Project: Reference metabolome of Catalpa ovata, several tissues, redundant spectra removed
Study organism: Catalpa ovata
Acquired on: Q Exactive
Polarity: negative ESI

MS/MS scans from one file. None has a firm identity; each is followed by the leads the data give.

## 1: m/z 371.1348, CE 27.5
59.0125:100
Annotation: Best ion formula, uncertain: C17H23O9-.

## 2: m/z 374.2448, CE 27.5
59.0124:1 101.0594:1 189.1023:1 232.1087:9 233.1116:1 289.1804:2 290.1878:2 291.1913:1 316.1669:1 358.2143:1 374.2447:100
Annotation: [M-H]- of C21H33N3O3; best candidate, uncertain: CC(C)(C)C(=O)Nc1cc(NC(=O)C(C)(C)C)cc(NC(=O)C(C)(C)C)c1. Class: Benzene and substituted derivatives.
Peak formulas, by exact mass: 232.1087 = C12H14N3O2-; 289.1804 = C18H25O3- loss of C3H7N3; 290.1878 = C16H24N3O2- loss of C5H8O; 316.1669 = C17H22N3O3- loss of C4H10; 358.2143 = C20H28N3O3- loss of CH4; 374.2447 = C21H32N3O3- precursor
Structure candidates for C21H33N3O3 [M-H]-, most likely first: CC(C)(C)C(=O)Nc1cc(NC(=O)C(C)(C)C)cc(NC(=O)C(C)(C)C)c1 0.65; CC(C)(C)C(=O)Nc1ccc(NC(=O)C(C)(C)C)c(NC(=O)C(C)(C)C)c1 0.03; something else 0.32

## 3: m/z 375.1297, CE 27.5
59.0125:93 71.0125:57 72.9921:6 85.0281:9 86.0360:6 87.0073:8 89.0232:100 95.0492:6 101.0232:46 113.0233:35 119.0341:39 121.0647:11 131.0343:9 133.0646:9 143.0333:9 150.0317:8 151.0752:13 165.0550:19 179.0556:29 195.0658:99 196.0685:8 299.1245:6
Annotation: The ion is C16H23O10-.

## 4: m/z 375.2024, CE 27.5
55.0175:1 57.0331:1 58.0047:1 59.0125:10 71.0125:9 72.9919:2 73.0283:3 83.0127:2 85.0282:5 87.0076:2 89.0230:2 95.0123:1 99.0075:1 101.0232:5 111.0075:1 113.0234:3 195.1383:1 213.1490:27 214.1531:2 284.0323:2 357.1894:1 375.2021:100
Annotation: Tentative formulas, best first: C19H27N4O4- 0.38. Neutral losses: C6H10O5 to 213.1490.

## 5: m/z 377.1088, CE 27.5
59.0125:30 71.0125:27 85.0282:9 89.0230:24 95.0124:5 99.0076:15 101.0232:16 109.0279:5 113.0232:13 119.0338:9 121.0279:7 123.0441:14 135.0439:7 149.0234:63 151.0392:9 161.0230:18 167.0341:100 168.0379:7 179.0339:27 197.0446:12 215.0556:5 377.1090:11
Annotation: Best ion formula, uncertain: C15H21O11-.

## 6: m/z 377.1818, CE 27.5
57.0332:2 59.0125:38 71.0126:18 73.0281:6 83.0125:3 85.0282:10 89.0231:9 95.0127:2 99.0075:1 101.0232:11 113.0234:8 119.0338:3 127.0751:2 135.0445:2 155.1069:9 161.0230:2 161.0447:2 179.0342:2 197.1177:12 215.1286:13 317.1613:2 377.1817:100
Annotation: Ion C17H29O9-, likely [M-H]- of C17H30O9; structure open.

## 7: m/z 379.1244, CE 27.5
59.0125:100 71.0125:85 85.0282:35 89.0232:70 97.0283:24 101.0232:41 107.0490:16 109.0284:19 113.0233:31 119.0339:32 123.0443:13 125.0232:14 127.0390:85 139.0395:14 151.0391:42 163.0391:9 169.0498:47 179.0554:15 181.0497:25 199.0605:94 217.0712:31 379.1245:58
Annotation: Ion C15H23O11-, likely [M-H]- of C15H24O11; structure open.

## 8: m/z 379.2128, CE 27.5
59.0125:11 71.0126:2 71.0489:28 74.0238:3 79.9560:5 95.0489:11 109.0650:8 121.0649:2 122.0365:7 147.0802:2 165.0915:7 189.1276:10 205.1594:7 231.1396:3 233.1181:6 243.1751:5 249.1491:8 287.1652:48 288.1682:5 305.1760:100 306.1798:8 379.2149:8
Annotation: Best ion formula, uncertain: C21H31O6-.
Peak formulas, by exact mass: 109.0650 = C7H9O-; 165.0915 = C10H13O2-; 189.1276 = C13H17O-; 205.1594 = C14H21O-; 233.1181 = C14H17O3-; 243.1751 = C17H23O-; 249.1491 = C15H21O3-; 287.1652 = C18H23O3- loss of C3H8O3; 305.1760 = C18H25O4- loss of C3H6O2; 379.2149 = C21H31O6- precursor

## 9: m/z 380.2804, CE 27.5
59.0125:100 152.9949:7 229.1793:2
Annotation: Best ion formula, uncertain: C22H38NO4-.

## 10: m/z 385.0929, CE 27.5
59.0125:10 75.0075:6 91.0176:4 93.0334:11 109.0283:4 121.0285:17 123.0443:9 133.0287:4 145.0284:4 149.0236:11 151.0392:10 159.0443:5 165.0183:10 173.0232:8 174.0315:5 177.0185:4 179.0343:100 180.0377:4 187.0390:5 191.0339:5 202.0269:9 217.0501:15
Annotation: No annotation.

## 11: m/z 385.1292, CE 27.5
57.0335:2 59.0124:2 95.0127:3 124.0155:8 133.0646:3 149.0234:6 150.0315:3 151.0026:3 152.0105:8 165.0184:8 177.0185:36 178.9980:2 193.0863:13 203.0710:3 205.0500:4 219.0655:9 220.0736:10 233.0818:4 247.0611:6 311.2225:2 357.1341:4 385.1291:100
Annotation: Tentative formulas, best first: C14H21N6O5S- 0.18. Small ions: 150.0315 C6H4N3O2-.

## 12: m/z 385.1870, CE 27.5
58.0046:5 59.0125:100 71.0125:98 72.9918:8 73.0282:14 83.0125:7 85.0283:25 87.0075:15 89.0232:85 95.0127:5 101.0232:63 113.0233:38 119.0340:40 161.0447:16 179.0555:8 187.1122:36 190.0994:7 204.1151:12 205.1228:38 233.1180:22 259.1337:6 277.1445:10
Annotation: Tentative formulas, best first: C20H25N4O4- 0.08.

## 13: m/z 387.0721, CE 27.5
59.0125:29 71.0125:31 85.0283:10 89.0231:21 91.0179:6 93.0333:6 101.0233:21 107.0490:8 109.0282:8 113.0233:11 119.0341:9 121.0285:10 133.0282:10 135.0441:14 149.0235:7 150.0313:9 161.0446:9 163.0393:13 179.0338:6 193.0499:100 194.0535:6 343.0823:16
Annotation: Neutral losses: CO2 to 343.0823. Small ions: 150.0313 C6H4N3O2-.

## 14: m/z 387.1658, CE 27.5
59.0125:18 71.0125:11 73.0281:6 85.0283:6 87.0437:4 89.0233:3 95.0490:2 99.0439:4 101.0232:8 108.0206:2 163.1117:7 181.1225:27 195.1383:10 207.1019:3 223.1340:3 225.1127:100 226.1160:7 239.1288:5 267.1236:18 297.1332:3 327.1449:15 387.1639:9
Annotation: Best ion formula, uncertain: C18H27O9-. The call may need more than this one scan.
Peak formulas, by exact mass: 195.1383 = C12H19O2-; 225.1127 = C12H17O4-; 239.1288 = C13H19O4-; 267.1236 = C14H19O5-; 327.1449 = C16H23O7- loss of C2H4O2; 387.1639 = C18H27O9- precursor

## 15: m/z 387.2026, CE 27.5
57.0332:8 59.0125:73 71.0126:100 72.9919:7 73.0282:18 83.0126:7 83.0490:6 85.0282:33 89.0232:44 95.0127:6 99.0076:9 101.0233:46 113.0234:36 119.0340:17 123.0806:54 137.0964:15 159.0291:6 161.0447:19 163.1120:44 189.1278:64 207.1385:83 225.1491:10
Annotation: Tentative formulas, best first: C20H27N4O4- 0.09.

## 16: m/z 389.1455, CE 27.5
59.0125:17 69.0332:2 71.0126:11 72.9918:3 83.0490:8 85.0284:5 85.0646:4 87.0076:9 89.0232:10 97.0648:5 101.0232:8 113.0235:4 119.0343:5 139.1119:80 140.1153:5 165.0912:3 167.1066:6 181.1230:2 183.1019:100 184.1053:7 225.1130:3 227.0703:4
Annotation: Best ion formula, uncertain: C17H25O10-.

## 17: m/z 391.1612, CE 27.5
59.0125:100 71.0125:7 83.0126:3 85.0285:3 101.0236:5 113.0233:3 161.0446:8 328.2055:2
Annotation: Tentative formulas, best first: C18H23N4O6- 0.13.

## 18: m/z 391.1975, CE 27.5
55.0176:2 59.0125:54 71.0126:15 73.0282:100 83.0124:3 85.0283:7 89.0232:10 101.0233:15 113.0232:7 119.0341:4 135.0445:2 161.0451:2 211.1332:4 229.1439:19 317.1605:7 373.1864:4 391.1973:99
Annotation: Tentative formulas, best first: C19H27N4O5- 0.08.

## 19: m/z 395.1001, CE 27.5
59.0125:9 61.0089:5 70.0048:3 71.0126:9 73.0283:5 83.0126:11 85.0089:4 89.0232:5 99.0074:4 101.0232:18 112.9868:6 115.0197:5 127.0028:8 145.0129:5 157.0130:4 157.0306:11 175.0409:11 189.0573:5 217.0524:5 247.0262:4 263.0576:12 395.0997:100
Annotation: Neutral losses: C5H8O4 to 263.0576.

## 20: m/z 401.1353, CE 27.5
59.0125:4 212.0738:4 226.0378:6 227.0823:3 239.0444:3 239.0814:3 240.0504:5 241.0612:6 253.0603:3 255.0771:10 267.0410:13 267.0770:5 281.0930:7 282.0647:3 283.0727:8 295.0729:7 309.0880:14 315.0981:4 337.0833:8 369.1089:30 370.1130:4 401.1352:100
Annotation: Ion C20H21N2O7-, likely [M-H]- of C20H22N2O7; structure open.
Peak formulas, by exact mass: 227.0823 = C13H11N2O2-; 239.0444 = C10H9NO6-•; 241.0612 = C13H9N2O3-; 255.0771 = C14H11N2O3-; 267.0770 = C15H11N2O3-; 281.0930 = C16H13N2O3-; 283.0727 = C15H11N2O4-; 295.0729 = C16H11N2O4-; 309.0880 = C17H13N2O4- loss of C3H8O3; 315.0981 = C16H15N2O5- loss of C4H6O2; 337.0833 = C18H13N2O5- loss of C2H8O2; 369.1089 = C19H17N2O6- loss of CH4O; 401.1352 = C20H21N2O7- precursor

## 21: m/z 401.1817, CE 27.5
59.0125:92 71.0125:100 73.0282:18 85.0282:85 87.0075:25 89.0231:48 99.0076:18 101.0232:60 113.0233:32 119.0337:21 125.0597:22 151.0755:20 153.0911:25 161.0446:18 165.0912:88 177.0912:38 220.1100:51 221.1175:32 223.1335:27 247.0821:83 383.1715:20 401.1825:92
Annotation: Neutral losses: H2O to 383.1715.

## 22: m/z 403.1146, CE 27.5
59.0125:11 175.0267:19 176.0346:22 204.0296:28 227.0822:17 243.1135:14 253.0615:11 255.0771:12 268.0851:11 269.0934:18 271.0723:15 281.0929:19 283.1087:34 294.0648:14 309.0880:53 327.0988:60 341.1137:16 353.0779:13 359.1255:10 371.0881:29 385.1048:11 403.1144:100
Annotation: Ion C19H19N2O8-, likely [M-H]- of C19H20N2O8; structure open.
Peak formulas, by exact mass: 175.0267 = C9H5NO3-•; 176.0346 = C9H6NO3-; 204.0296 = C10H6NO4-; 227.0822 = C13H11N2O2-; 243.1135 = C14H15N2O2-; 253.0615 = C14H9N2O3-; 255.0771 = C14H11N2O3-; 268.0851 = C15H12N2O3-•; 269.0934 = C15H13N2O3-; 271.0723 = C14H11N2O4-; 281.0929 = C16H13N2O3-; 283.1087 = C16H15N2O3-; 294.0648 = C16H10N2O4-•; 309.0880 = C17H13N2O4- loss of C2H6O4; 327.0988 = C17H15N2O5- loss of C2H4O3; 341.1137 = C18H17N2O5- loss of CH2O3; 353.0779 = C18H13N2O6- loss of CH6O2; 359.1255 = C18H19N2O6- loss of CO2; 371.0881 = C18H15N2O7- loss of CH4O; 385.1048 = C19H17N2O7- loss of H2O; 403.1144 = C19H19N2O8- precursor
